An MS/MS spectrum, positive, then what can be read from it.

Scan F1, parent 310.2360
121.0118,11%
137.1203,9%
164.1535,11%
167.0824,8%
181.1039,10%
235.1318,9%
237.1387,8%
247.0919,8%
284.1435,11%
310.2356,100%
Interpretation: Composition C16H33NNaO3+; not identified further. This ion alone may not settle the call. RT = 5.3 min

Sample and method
Organism: Homo sapiens
Mass spectrometer: maXis
Study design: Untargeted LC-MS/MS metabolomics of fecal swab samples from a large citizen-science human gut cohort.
Material: feces
Clinical group: unhealthy (not otherwise specified)
Extract: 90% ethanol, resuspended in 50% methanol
Project: AmericanGut3K dataset
